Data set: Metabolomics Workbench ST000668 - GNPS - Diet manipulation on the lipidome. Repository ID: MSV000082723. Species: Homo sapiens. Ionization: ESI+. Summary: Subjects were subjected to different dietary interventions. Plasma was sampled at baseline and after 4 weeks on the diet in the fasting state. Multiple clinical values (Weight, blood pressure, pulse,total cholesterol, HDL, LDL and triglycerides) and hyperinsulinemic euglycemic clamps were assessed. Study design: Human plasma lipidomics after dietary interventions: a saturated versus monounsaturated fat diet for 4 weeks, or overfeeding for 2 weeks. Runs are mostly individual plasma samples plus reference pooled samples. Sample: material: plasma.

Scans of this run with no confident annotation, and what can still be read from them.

Scan(title="S1", pepmass=672.6244, rt_seconds=536, peak_list=[(252.268, 11, "C17H34N+"), (264.269, 128, "C18H34N+"), (282.279, 19, "C18H36NO+"), (602.622, 6), (614.621, 18), (632.633, 128), (650.644, 13), (670.475, 7), (672.624, 1000, "C42H83NNaO3+ precursor")])
Result: C42H83NNaO3+; most likely C42H83NO3 as [M+Na]+. No structure assigned. Likely class: Sphingolipids.

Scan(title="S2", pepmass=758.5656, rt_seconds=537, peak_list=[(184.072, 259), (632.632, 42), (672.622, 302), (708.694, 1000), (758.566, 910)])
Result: Ion formula probably C42H81NO8P+. Much of the strong signal is not assigned to this ion.

Scan(title="S3", pepmass=810.5981, rt_seconds=537, peak_list=[(184.072, 284, "C5H15NO4P+"), (672.624, 116), (673.626, 23), (708.693, 401), (758.567, 1000, "C42H81NO8P+ loss of C4H4"), (810.595, 555, "C46H85NO8P+ precursor")])
Result: C46H85NO8P+; most likely C46H84NO8P as [M+H]+. No structure assigned. Likely class: Glycerophospholipids.

Scan(title="S4", pepmass=904.7133, rt_seconds=538, peak_list=[(184.073, 181, "C5H15NO4P+"), (577.515, 35), (605.474, 60), (631.490, 68), (708.694, 41), (758.564, 103), (793.624, 21), (810.596, 147), (852.682, 849, "C50H95NO7P+ loss of C4H4"), (887.725, 19), (904.713, 1000, "C54H99NO7P+ precursor")])
Result: A weak lead: PC O-46:6, C54H98NO7P, [M+H]+.

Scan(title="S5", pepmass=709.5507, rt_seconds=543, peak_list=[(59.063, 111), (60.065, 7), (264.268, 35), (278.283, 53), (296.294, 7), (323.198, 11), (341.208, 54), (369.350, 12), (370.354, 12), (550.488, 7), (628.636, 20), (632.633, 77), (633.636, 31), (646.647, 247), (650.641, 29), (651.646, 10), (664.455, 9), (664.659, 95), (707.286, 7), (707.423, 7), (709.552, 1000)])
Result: Ion formula C47H74NaO3+; adduct and structure open. This ion alone may not settle the call.

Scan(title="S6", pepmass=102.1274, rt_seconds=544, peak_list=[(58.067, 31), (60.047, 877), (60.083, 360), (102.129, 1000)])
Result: Ion formula probably C6H16N+.

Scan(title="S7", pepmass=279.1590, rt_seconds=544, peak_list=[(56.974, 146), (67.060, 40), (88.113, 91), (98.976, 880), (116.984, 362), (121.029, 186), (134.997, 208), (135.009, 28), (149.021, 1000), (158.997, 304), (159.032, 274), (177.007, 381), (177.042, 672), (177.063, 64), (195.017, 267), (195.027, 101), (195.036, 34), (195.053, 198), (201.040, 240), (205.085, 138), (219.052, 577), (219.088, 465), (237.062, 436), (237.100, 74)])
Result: Ion formula C16H23O4+; adduct and structure open. Much of the strong signal is not assigned to this ion.

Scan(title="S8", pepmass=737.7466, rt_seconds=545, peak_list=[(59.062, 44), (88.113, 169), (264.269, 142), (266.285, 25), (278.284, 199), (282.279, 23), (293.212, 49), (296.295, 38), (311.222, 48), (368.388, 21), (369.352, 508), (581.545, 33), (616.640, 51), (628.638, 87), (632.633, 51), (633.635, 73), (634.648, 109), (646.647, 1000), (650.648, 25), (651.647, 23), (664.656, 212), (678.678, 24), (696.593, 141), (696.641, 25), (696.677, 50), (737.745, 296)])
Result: Candidate ion formulas, none certain: C47H97N2O3+ 0.24. Low-mass fragments fit 88.113 C5H14N+.

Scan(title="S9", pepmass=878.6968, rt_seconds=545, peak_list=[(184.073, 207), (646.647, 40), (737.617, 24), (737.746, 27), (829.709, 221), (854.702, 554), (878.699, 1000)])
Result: Ion formula probably C52H97NO7P+.

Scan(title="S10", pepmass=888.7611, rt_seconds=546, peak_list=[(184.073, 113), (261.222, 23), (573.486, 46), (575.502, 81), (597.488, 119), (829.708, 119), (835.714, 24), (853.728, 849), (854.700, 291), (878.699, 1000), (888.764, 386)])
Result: Ion formula C55H102NO7+; adduct and structure open. A better scan would help confirm this.

Scan(title="S11", pepmass=893.7172, rt_seconds=546, peak_list=[(261.219, 17), (571.470, 14), (573.485, 58, "C37H65O4+"), (575.502, 89, "C37H67O4+"), (597.485, 115, "C39H65O4+"), (599.500, 13), (829.705, 45, "C56H93O4+ loss of CH2O2 + H2O"), (835.713, 26), (853.727, 667), (854.695, 131), (878.698, 395), (888.763, 226), (893.719, 1000, "C57H97O7+ precursor")])
Result: Ion formula probably C57H97O7+. This ion alone may not settle the call.

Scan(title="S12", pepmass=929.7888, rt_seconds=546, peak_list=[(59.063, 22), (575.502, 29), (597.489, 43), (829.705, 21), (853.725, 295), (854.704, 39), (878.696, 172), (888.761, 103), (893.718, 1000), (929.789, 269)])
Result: Ion formula probably C57H105N2O7+. This ion alone may not settle the call. Much of the strong signal is not assigned to this ion.

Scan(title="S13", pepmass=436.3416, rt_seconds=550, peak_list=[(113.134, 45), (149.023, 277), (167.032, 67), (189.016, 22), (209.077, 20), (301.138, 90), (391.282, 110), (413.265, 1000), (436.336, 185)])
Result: Ion formula probably C26H46NO4+. May be an in-source fragment. Much of the strong signal is not assigned to this ion.

Scan(title="S14", pepmass=478.3883, rt_seconds=550, peak_list=[(88.113, 1000, "C5H14N+"), (149.023, 49, "C8H5O3+"), (301.139, 30), (391.283, 36), (413.265, 243), (436.337, 59), (449.338, 22), (478.387, 142, "C29H52NO4+ precursor")])
Result: Ion formula probably C29H52NO4+. A better scan would help confirm this.

Scan(title="S15", pepmass=760.5806, rt_seconds=551, peak_list=[(184.073, 449, "C5H15NO4P+"), (369.351, 44, "C27H45+"), (601.517, 26), (647.456, 102), (671.571, 30), (680.618, 898, "C42H82NO5+ loss of HPO3"), (758.567, 1000), (758.634, 34), (760.581, 722, "C42H83NO8P+ precursor")])
Result: Ion formula C42H83NO8P+; adduct and structure open. Likely class: Glycerophospholipids.
